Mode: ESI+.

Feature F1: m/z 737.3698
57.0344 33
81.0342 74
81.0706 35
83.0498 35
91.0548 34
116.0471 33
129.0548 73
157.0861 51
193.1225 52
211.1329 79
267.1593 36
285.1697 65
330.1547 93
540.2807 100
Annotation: By mass alone: 157.0861 C8H13O3+, 129.0548 C6H9O3+, 91.0548 C7H7+, 83.0498 C5H7O+, 81.0706 C6H9+, 81.0342 C5H5O+. Possible markers: 91.0548 (benzyl or tropylium). Formula candidates: C33H57N2O16+, score 0.31. CE 27.5.

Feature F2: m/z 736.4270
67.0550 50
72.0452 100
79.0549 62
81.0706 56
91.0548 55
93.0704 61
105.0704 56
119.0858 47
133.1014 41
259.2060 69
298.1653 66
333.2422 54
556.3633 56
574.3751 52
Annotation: Tentative composition C39H62NO12+. (p = 0.80). CE 27.5.
Fragment ions: 67.0550: C5H7+; 79.0549: C6H7+; 81.0706: C6H9+; 91.0548: C7H7+; 93.0704: C7H9+; 105.0704: C8H9+; 119.0858: C9H11+; 133.1014: C10H13+; 259.2060: C18H27O+; 298.1653: C15H24NO5+; 333.2422: C21H33O3+; 556.3633: C33H50NO6+; 574.3751: C33H52NO7+

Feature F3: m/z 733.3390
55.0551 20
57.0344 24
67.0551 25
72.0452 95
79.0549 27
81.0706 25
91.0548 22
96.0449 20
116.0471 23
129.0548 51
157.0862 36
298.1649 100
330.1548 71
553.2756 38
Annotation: Neutral losses: C6H12O6 to 553.2756. By mass alone: 157.0862 C8H13O3+, 129.0548 C6H9O3+, 96.0449 C5H6NO+, 91.0548 C7H7+. Possible markers: 91.0548 (benzyl or tropylium). CE 27.5.

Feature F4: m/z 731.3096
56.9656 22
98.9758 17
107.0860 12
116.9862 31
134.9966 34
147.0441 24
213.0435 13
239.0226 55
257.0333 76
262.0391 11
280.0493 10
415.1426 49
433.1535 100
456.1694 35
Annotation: By mass alone: 107.0860 C8H11+. CE 27.5.

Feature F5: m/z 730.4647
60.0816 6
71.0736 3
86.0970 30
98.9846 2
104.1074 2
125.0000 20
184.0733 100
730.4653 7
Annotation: Likely the lipid PC 30:4;O2 (C38H69NO10P, [M]+). (p = 0.86). CE 27.5.
Fragment ions: 60.0816: C3H10N+; 86.0970: C5H12N+; 125.0000: C2H6O4P+; 184.0733: C5H15NO4P+; 730.4653: precursor

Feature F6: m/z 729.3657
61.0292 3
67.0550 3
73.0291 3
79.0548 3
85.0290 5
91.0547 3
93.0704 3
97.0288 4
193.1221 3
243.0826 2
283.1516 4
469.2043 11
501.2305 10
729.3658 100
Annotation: Tentative composition C34H58NaO15+. (p = 0.77). CE 27.5.
Fragment ions: 61.0292: C2H5O2+; 67.0550: C5H7+; 73.0291: C3H5O2+; 79.0548: C6H7+; 85.0290: C4H5O2+; 91.0547: C7H7+; 93.0704: C7H9+; 97.0288: C5H5O2+; 193.1221: C12H17O2+; 283.1516: C13H24NaO5+; 469.2043: C21H34NaO10+; 501.2305: C22H38NaO11+; 729.3658: precursor

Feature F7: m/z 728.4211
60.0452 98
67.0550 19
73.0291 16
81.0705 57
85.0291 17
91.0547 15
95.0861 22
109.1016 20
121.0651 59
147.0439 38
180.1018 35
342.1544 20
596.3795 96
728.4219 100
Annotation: Neutral losses: C5H8O4 to 596.3795. By mass alone: 121.0651 C8H9O+, 109.1016 C8H13+, 95.0861 C7H11+, 91.0547 C7H7+, 85.0291 C4H5O2+, 81.0705 C6H9+. Possible markers: 91.0547 (benzyl or tropylium). CE 27.5.

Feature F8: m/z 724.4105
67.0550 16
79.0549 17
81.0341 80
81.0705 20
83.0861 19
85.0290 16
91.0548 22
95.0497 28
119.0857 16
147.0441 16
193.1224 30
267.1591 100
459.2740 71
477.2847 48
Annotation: By mass alone: 119.0857 C9H11+, 95.0497 C6H7O+, 91.0548 C7H7+, 85.0290 C4H5O2+, 83.0861 C6H11+, 81.0705 C6H9+, 81.0341 C5H5O+, 79.0549 C6H7+. Possible markers: 91.0548 (benzyl or tropylium). CE 27.5.

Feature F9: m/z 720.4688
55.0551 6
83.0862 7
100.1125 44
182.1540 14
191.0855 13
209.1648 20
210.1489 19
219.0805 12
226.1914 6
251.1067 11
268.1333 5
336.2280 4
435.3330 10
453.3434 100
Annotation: By mass alone: 100.1125 C6H14N+, 83.0862 C6H11+. CE 27.5.

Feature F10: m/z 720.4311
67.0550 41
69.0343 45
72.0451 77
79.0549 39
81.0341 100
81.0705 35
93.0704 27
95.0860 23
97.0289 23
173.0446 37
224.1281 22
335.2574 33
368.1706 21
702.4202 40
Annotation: Neutral losses: H2O to 702.4202. By mass alone: 173.0446 C7H9O5+, 97.0289 C5H5O2+, 95.0860 C7H11+, 93.0704 C7H9+, 81.0705 C6H9+, 81.0341 C5H5O+, 79.0549 C6H7+. CE 27.5.

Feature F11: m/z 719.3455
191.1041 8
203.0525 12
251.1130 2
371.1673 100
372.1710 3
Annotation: Tentative composition C32H56NaO16+. (p = 0.71). CE 27.5.
Fragment ions: 191.1041: C10H16NaO2+; 203.0525: C6H12NaO6+; 371.1673: C16H28NaO8+

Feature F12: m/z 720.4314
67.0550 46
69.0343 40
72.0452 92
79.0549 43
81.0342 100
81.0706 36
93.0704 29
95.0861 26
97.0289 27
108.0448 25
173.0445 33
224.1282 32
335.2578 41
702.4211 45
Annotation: Neutral losses: H2O to 702.4211. By mass alone: 108.0448 C6H6NO+, 97.0289 C5H5O2+, 95.0861 C7H11+, 93.0704 C7H9+, 81.0706 C6H9+, 81.0342 C5H5O+. CE 27.5.

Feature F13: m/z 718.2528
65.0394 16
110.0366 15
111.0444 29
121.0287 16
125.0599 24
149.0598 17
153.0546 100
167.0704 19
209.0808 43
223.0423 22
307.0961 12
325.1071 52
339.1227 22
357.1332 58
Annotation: By mass alone: 153.0546 C8H9O3+, 125.0599 C7H9O2+, 111.0444 C6H7O2+. Formula candidates: C29H45NNaO18+, score 0.22; C24H49NO21P+, score 0.22; C31H44NO18+, score 0.13. CE 27.5.

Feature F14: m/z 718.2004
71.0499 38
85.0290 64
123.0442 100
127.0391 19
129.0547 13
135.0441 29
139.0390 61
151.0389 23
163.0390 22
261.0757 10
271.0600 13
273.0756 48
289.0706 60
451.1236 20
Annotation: By mass alone: 139.0390 C7H7O3+, 129.0547 C6H9O3+, 127.0391 C6H7O3+, 123.0442 C7H7O2+, 85.0290 C4H5O2+. Formula candidates: C24H41NNaO22+, score 0.10. CE 27.5.

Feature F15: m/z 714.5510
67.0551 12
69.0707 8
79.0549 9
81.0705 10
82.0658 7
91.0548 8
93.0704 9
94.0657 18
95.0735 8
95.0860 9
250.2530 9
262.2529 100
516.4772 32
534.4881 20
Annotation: A weak lead: HexCer 34:2;O3, C40H75NO9, [M+H]+. (p = 0.61). CE 27.5.
Fragment ions: 67.0551: C5H7+; 69.0707: C5H9+; 79.0549: C6H7+; 81.0705: C6H9+; 82.0658: C5H8N+; 91.0548: C7H7+; 93.0704: C7H9+; 94.0657: C6H8N+; 95.0860: C7H11+; 250.2530: C17H32N+; 262.2529: C18H32N+; 516.4772: C34H62NO2+; 534.4881: C34H64NO3+

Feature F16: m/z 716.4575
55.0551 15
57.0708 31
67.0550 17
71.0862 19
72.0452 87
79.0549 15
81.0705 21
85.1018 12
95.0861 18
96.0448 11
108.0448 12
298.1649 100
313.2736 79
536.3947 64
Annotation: Tentative composition C37H66NO12+. (p = 0.78). CE 27.5.
Fragment ions: 55.0551: C4H7+; 57.0708: C4H9+; 67.0550: C5H7+; 71.0862: C5H11+; 79.0549: C6H7+; 81.0705: C6H9+; 85.1018: C6H13+; 95.0861: C7H11+; 298.1649: C15H24NO5+; 313.2736: C19H37O3+; 536.3947: C31H54NO6+

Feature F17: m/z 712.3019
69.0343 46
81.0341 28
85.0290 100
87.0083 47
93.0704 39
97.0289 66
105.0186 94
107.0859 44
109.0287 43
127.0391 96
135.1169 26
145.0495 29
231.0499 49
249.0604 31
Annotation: Ion C30H50NO18+, likely [M+NH4]+ of C30H46O18; structure open. (p = 0.79). CE 27.5.
Fragment ions: 69.0343: C4H5O+; 81.0341: C5H5O+; 85.0290: C4H5O2+; 87.0083: C3H3O3+; 93.0704: C7H9+; 97.0289: C5H5O2+; 105.0186: C3H5O4+; 107.0859: C8H11+; 109.0287: C6H5O2+; 127.0391: C6H7O3+; 135.1169: C10H15+; 145.0495: C6H9O4+; 231.0499: C9H11O7+; 249.0604: C9H13O8+

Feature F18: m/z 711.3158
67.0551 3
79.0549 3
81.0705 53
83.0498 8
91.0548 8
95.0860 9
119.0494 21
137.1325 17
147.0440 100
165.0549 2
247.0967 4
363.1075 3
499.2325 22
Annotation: Tentative composition C42H47O10+. (p = 0.55). CE 27.5.
Fragment ions: 81.0705: C6H9+; 83.0498: C5H7O+; 91.0548: C7H7+; 95.0860: C7H11+; 119.0494: C8H7O+; 137.1325: C10H17+; 147.0440: C9H7O2+; 499.2325: C28H35O8+

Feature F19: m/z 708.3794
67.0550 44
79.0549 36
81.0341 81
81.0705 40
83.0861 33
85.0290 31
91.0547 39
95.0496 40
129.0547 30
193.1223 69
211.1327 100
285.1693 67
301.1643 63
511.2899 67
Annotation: Ion C33H58NO15+, likely [M+NH4]+ of C33H54O15; structure open. (p = 0.88). CE 27.5.
Fragment ions: 67.0550: C5H7+; 79.0549: C6H7+; 81.0341: C5H5O+; 81.0705: C6H9+; 83.0861: C6H11+; 85.0290: C4H5O2+; 91.0547: C7H7+; 95.0496: C6H7O+; 129.0547: C6H9O3+; 193.1223: C12H17O2+; 211.1327: C12H19O3+; 285.1693: C15H25O5+; 301.1643: C15H25O6+; 511.2899: C27H43O9+

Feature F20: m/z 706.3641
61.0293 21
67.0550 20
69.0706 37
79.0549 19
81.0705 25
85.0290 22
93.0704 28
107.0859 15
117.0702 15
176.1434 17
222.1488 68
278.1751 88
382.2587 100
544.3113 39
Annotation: Tentative composition C33H56NO15+. (p = 0.55). CE 27.5.
Fragment ions: 61.0293: C2H5O2+; 67.0550: C5H7+; 69.0706: C5H9+; 79.0549: C6H7+; 81.0705: C6H9+; 85.0290: C4H5O2+; 93.0704: C7H9+; 107.0859: C8H11+; 117.0702: C9H9+; 176.1434: C12H18N+; 222.1488: C13H20NO2+; 278.1751: C16H24NO3+; 382.2587: C21H36NO5+; 544.3113: C27H46NO10+

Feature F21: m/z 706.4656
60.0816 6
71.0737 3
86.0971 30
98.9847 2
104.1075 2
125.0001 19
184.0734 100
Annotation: Ion formula C36H69NO10P+; adduct and structure open. (p = 0.98). CE 27.5.
Fragment ions: 60.0816: C3H10N+; 86.0971: C5H12N+; 125.0001: C2H6O4P+; 184.0734: C5H15NO4P+

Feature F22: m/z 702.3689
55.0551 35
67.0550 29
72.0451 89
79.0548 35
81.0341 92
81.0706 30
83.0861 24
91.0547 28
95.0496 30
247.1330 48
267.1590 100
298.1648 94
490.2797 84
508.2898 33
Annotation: By mass alone: 95.0496 C6H7O+, 91.0547 C7H7+, 83.0861 C6H11+, 81.0706 C6H9+, 81.0341 C5H5O+, 79.0548 C6H7+. Possible markers: 91.0547 (benzyl or tropylium). Formula candidates: C34H56NO14+, score 0.47. CE 27.5.

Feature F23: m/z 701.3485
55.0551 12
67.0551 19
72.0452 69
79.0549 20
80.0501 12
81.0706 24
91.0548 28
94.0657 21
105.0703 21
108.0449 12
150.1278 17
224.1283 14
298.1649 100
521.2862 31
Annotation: Neutral losses: C6H12O6 to 521.2862. By mass alone: 150.1278 C10H16N+, 108.0449 C6H6NO+, 105.0703 C8H9+, 94.0657 C6H8N+, 91.0548 C7H7+, 81.0706 C6H9+, 80.0501 C5H6N+, 79.0549 C6H7+. Possible markers: 91.0548 (benzyl or tropylium). CE 27.5.

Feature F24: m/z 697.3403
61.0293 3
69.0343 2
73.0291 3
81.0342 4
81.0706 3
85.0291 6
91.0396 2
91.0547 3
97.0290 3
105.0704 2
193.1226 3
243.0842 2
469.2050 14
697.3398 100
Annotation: A weak lead: MGDG 24:4;O4, C33H54O14, [M+Na]+. (p = 0.52). CE 27.5.
Fragment ions: 61.0293: C2H5O2+; 69.0343: C4H5O+; 73.0291: C3H5O2+; 81.0342: C5H5O+; 81.0706: C6H9+; 85.0291: C4H5O2+; 91.0396: C3H7O3+; 91.0547: C7H7+; 97.0290: C5H5O2+; 105.0704: C8H9+; 193.1226: C12H17O2+; 243.0842: C9H16NaO6+; 469.2050: C21H34NaO10+; 697.3398: precursor

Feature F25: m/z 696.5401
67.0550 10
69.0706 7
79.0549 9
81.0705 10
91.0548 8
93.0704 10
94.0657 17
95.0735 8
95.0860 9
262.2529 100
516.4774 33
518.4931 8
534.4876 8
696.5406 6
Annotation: A weak lead: HexCer 34:3;O2, C40H73NO8, [M+H]+. (p = 0.56). CE 27.5.
Fragment ions: 67.0550: C5H7+; 69.0706: C5H9+; 79.0549: C6H7+; 81.0705: C6H9+; 91.0548: C7H7+; 93.0704: C7H9+; 94.0657: C6H8N+; 95.0860: C7H11+; 262.2529: C18H32N+; 516.4774: C34H62NO2+; 518.4931: C34H64NO2+; 534.4876: C34H64NO3+; 696.5406: precursor

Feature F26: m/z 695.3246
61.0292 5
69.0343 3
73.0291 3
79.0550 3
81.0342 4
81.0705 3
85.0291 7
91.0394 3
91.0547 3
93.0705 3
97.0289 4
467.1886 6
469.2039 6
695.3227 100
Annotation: Tentative composition C33H52NaO14+. (p = 0.56). CE 27.5.
Fragment ions: 61.0292: C2H5O2+; 69.0343: C4H5O+; 73.0291: C3H5O2+; 79.0550: C6H7+; 81.0342: C5H5O+; 81.0705: C6H9+; 85.0291: C4H5O2+; 91.0394: C3H7O3+; 91.0547: C7H7+; 93.0705: C7H9+; 97.0289: C5H5O2+; 467.1886: C21H32NaO10+; 469.2039: C21H34NaO10+; 695.3227: precursor

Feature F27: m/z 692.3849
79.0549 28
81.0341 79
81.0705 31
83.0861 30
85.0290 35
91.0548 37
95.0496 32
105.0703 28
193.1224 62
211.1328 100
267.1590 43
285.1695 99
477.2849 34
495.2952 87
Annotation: A weak lead: MGDG 24:4;O4, C33H54O14, [M+NH4]+. (p = 0.56). CE 27.5.
Fragment ions: 79.0549: C6H7+; 81.0341: C5H5O+; 81.0705: C6H9+; 83.0861: C6H11+; 85.0290: C4H5O2+; 91.0548: C7H7+; 95.0496: C6H7O+; 105.0703: C8H9+; 193.1224: C12H17O2+; 211.1328: C12H19O3+; 267.1590: C15H23O4+; 285.1695: C15H25O5+; 495.2952: C27H43O8+

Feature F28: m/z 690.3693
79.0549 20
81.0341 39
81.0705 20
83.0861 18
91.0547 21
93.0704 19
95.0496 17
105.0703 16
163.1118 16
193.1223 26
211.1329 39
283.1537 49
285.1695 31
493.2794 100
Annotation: A weak lead: MGDG 24:5;O4, C33H52O14, [M+NH4]+. (p = 0.52). CE 27.5.
Fragment ions: 79.0549: C6H7+; 81.0341: C5H5O+; 81.0705: C6H9+; 83.0861: C6H11+; 91.0547: C7H7+; 93.0704: C7H9+; 95.0496: C6H7O+; 105.0703: C8H9+; 163.1118: C11H15O+; 193.1223: C12H17O2+; 211.1329: C12H19O3+; 283.1537: C15H23O5+; 285.1695: C15H25O5+; 493.2794: C27H41O8+

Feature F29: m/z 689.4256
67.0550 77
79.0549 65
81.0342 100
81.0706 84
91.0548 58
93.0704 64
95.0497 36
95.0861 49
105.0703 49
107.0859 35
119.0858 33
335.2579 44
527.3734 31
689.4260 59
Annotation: Neutral losses: C6H10O5 to 527.3734. By mass alone: 119.0858 C9H11+, 107.0859 C8H11+, 105.0703 C8H9+, 95.0861 C7H11+, 95.0497 C6H7O+, 93.0704 C7H9+, 91.0548 C7H7+, 81.0706 C6H9+, 81.0342 C5H5O+, 79.0549 C6H7+. Possible markers: 91.0548 (benzyl or tropylium). CE 27.5.

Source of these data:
Study organism: Michelia maudiae
Acquired on: Q Exactive
Title: Reference metabolome of Michelia maudiae, several tissues, redundant spectra removed
